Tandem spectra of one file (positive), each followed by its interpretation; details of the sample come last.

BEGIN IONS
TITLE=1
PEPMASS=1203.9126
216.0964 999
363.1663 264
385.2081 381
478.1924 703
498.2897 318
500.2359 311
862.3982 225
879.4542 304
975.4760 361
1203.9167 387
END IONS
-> Unknown. It comes off at 4.6 min.

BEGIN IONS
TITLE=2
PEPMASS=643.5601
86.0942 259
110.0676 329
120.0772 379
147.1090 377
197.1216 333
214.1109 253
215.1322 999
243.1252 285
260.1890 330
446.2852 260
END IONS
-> Not annotated. It comes off at 3.7 min.

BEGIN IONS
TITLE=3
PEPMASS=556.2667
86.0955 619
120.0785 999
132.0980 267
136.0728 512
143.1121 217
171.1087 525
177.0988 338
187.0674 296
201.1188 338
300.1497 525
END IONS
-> By mass alone: 86.0955 C5H12N+. Possible markers: 86.0955 (leucine or isoleucine immonium). It comes off at 3.7 min.

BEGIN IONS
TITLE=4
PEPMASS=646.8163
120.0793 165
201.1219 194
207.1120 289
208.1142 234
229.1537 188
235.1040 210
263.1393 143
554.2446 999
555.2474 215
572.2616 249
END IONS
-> Unassigned. It comes off at 4.0 min.

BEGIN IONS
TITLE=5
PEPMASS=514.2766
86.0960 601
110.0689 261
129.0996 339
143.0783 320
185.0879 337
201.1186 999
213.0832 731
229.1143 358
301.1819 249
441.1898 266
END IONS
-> By mass alone: 86.0960 C5H12N+. Possible markers: 86.0960 (leucine or isoleucine immonium). It comes off at 3.7 min.

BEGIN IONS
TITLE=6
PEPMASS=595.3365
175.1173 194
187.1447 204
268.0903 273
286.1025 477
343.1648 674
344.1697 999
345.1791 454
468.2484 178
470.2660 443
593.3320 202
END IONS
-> Unassigned. It comes off at 4.2 min.

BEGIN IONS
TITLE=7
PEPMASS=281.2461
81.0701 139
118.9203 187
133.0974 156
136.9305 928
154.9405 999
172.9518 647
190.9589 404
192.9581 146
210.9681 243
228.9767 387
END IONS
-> Tentative composition C18H33O2+. This scan alone may not settle the call. Some main peaks are unassigned, so the spectrum may be mixed. It comes off at 6.6 min.

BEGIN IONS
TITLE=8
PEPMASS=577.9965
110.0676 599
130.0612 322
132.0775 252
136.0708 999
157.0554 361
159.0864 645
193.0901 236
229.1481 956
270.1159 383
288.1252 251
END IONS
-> No confident match or formula. It comes off at 3.7 min.

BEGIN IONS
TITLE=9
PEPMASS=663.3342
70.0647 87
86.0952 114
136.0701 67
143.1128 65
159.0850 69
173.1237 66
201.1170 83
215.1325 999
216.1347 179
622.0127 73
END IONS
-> By mass alone: 86.0952 C5H12N+, 70.0647 C4H8N+. It comes off at 3.7 min.

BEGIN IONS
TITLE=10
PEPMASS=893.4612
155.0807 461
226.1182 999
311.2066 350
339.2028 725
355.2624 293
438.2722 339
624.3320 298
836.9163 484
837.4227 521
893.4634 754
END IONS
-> By mass alone: 155.0807 C7H11N2O2+. It comes off at 4.5 min.

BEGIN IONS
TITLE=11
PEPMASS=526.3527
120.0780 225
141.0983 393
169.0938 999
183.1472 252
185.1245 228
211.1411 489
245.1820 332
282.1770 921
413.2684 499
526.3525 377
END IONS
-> Not annotated. It comes off at 3.8 min.

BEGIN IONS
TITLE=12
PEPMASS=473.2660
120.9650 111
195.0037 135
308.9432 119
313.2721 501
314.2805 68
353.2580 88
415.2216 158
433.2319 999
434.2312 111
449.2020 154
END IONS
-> Tentative formulas, best first: C24H42O7P+, score 0.28. It comes off at 6.4 min.

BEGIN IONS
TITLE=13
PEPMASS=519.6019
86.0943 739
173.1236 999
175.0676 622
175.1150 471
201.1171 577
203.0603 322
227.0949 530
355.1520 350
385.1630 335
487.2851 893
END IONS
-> No confident match or formula. It comes off at 3.7 min.

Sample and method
Organism or sample type: Mus musculus
Instrument: impact
Method: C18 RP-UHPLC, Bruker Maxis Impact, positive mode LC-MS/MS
Keywords: GNPS, Metabolomics, mus musculus
Accession: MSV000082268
